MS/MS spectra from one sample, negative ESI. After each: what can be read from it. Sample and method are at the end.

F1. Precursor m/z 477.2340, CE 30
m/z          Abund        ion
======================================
59.0138      1000         C2H3O2-
97.0653      241          C6H9O-
145.1915     221
293.8831     206
339.0074     214
424.3135     264
Interpretation: The ion is C22H37O11-. This scan alone may not settle the call. The spectrum may be mixed. Elutes at 92 s.

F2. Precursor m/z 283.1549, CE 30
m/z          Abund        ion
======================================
57.0345      976          C3H5O-
59.0137      1000         C2H3O2-
83.0499      713          C5H7O-
165.0308     615
169.9031     721
201.0258     680
283.1577     738          precursor
Interpretation: Ion formula probably C15H23O5-. This scan alone may not settle the call. The spectrum may be mixed. Elutes at 92 s.

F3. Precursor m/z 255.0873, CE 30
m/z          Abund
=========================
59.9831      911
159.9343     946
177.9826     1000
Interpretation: Ion formula probably C12H15O6-. This scan alone may not settle the call. The spectrum may be mixed. Elutes at 92 s.

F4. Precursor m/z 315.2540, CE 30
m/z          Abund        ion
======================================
59.0139      1000         C2H3O2-
87.0085      261          C3H3O3-
87.0457      157          C4H7O2-
91.0221      546
93.0189      178          C2H5O4-
170.9586     142
183.0103     145
211.2623     145
311.3860     148
315.2544     613          precursor
Interpretation: Ion formula probably C18H35O4-. The spectrum may be mixed. Elutes at 92 s.

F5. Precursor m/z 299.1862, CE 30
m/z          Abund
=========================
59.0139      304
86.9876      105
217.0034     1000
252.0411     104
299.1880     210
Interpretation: Ion formula probably C16H27O5-. Another ion of the same compound would help confirm this. The spectrum may be mixed. Elutes at 92 s.

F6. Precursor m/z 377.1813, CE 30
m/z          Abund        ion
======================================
59.0138      1000         C2H3O2-
159.1385     620          C9H19O2-
217.0725     1000         C9H13O6-
307.2845     486
Interpretation: Ion formula probably C17H29O9-. The spectrum may be mixed. Elutes at 93 s.

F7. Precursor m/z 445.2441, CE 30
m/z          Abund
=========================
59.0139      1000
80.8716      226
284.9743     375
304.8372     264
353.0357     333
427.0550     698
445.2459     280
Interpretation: Ion formula probably C22H37O9-. Another ion of the same compound would help confirm this. Much of the strong signal is not assigned to this ion. The spectrum may be mixed. Elutes at 93 s.

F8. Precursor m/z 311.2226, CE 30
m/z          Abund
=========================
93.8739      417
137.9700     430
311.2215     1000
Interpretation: Ion formula probably C18H31O4-. This scan alone may not settle the call. The spectrum may be mixed. Elutes at 93 s.

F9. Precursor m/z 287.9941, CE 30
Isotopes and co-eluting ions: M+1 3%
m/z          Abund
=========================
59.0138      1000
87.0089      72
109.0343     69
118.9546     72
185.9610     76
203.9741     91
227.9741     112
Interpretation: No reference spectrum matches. Ranked ion formulas (unconfirmed): C6H11NO8PS- (score 0.09, explains 70%). Mass differences fit C2H4O2 to 227.9741. Elutes at 93 s.

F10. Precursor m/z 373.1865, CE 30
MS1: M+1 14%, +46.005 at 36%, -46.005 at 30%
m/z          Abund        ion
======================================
59.0139      1000         C2H3O2-
61.9882      263
87.0090      311          C3H3O3-
113.0607     191          C6H9O2-
225.0075     210
357.0146     454
Interpretation: The ion is C18H29O8-. This scan alone may not settle the call. Elutes at 93 s.

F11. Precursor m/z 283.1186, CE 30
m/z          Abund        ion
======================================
59.0138      910          C2H3O2-
83.0503      1000         C5H7O-
201.0247     945
Interpretation: Ion formula probably C14H19O6-. The spectrum may be mixed. Elutes at 93 s.

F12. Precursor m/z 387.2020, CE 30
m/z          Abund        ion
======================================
59.0138      1000         C2H3O2-
87.0090      219          C3H3O3-
105.9258     183
113.0613     176          C6H9O2-
141.0175     295
219.9921     200
387.2029     348          precursor
Interpretation: Ion formula probably C19H31O8-. The spectrum may be mixed. Elutes at 93 s.

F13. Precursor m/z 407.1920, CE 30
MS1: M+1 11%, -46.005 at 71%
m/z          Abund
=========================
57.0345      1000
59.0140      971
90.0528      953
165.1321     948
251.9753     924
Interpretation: Ion formula probably C18H31O10-. Elutes at 93 s.

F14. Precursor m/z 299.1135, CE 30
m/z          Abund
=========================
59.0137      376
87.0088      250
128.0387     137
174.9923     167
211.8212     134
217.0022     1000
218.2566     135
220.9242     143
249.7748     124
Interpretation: Ion formula probably C14H19O7-. Another ion of the same compound would help confirm this. The spectrum may be mixed. Elutes at 93 s.

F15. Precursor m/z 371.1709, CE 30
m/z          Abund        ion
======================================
59.0140      1000         C2H3O2-
87.0087      646          C3H3O3-
260.2018     350
292.7261     323
353.0369     543
Interpretation: Ion formula probably C18H27O8-. The spectrum may be mixed. Elutes at 93 s.

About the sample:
Species: Caenorhabditis elegans
Mass spectrometer: Thermo Orbitrap ID-X Tribrid
Sample metadata: genotype: wild type; time: day 1 adult; material: whole worms (day 1 adults); method: negative mode lipidomics, C18; medium: NGM plates with OP50, 51 mM NaCl; chromatography: Reversed phase; Thermo Accucore Vanquish C18+ UHPLC (100 x 2.1mm, 1.5um)
Study: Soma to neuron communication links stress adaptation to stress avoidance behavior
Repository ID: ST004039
